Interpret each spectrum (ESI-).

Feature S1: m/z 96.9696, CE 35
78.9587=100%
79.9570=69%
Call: Likely inorganic or metal-containing ion. The spectrum may be mixed. RT 470 s.

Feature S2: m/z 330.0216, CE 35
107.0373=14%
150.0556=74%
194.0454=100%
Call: Tentative formulas, best first: C10H8N3O10- 0.78. The first would be C10H9N3O10 as [M-H]-. Under C10H8N3O10-: fragments: 194.0454 C9H8NO4-, 150.0556 C8H8NO2-. RT 470 s.

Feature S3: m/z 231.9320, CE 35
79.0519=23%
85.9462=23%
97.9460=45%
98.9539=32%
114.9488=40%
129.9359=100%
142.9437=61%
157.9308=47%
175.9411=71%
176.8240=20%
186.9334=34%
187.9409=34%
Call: Likely inorganic or metal-containing ion. RT 471 s.

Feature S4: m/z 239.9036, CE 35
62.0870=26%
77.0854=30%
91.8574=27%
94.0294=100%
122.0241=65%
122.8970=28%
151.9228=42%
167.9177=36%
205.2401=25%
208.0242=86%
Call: Tentative composition C6HCl3NO3-. This scan alone may not settle the call. Much of the strong signal is not assigned to this ion. RT 471 s.

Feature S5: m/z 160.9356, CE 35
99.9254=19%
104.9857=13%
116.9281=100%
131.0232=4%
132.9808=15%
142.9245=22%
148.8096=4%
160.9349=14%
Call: Likely inorganic or metal-containing ion. RT 471 s.

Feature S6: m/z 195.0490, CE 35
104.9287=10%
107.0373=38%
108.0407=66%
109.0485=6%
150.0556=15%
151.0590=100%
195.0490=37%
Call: Tentative composition C9H8NO4-. What was isolated is the M+1 isotope of that ion. RT 471 s.

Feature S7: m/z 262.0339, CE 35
107.0374=31% = C6H5NO-•
150.0556=90% = C8H8NO2-
194.0455=100% = C9H8NO4- (CHNaO2 lost)
Call: Ion C10H9NNaO6-, likely [M-H+HCOONa]- of C9H9NO4; structure open. Another ion of the same compound would help confirm this. RT 472 s.

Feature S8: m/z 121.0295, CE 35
53.0355=3%
92.0264=21% = C6H4O-•
121.0291=100% = C7H5O2- precursor
Call: Ion C7H5O2-, likely [M-H]- of C7H6O2; structure open. This scan alone may not settle the call. RT 472 s.
Candidates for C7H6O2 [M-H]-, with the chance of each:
30% 2-Hydroxybenzaldehyde, O=Cc1ccccc1O
18% 4-hydroxybenzaldehyde, O=Cc1ccc(O)cc1
52% something else

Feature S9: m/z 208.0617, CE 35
101.9407=9%
107.0373=93% = C6H5NO-•
108.0451=6% = C6H6NO-
117.9355=4%
145.9303=4%
164.0713=100% = C9H10NO2- (CO2 lost)
208.0611=36% = C10H10NO4- precursor
Call: Tentatively 2-hydroxy-5-(propanoylamino)benzoic acid, CCC(=O)Nc1ccc(O)c(C(=O)O)c1 (C10H11NO4, [M-H]-). Likely class: Benzene and substituted derivatives. RT 472 s.
Candidates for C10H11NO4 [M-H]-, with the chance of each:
67% 2-hydroxy-5-(propanoylamino)benzoic acid, CCC(=O)Nc1ccc(O)c(C(=O)O)c1
33% something else

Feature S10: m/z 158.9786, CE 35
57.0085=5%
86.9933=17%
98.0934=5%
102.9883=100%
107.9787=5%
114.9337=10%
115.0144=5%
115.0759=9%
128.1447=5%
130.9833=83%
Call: Probably not a sample metabolite as such: magnesium adduct ion, MgC3H3O6-. RT 472 s.

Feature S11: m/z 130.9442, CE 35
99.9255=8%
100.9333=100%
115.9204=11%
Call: Likely inorganic or metal-containing ion. RT 473 s.

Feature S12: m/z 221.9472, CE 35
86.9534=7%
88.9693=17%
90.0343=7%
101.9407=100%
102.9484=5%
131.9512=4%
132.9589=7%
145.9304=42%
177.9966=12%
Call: Likely inorganic or metal-containing ion. RT 473 s.

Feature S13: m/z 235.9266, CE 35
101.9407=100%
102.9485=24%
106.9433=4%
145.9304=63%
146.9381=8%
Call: Likely inorganic or metal-containing ion. RT 473 s.

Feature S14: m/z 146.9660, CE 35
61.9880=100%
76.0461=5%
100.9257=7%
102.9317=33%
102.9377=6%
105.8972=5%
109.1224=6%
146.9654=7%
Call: Likely inorganic or metal-containing ion. This scan alone may not settle the call. RT 473 s.

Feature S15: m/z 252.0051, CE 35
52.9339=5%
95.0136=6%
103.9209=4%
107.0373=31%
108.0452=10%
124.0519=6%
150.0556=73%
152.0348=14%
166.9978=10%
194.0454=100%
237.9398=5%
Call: No annotation. RT 474 s.

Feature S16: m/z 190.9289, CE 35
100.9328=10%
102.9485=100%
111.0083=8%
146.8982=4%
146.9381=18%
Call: Likely inorganic or metal-containing ion. RT 474 s.

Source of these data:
Organism or sample type: Homo sapiens
Acquired on: Thermo Fusion Tribrid Orbitrap
Preparation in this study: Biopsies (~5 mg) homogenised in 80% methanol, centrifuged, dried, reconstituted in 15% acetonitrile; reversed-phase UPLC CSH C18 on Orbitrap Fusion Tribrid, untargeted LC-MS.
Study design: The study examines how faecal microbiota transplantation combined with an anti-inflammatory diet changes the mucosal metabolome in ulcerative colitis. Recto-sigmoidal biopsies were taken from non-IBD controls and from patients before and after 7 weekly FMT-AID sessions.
This injection: material: colon biopsy; clinical group: ulcerative colitis; treatment: after FMT-AID; factor: Post-FMT
Study: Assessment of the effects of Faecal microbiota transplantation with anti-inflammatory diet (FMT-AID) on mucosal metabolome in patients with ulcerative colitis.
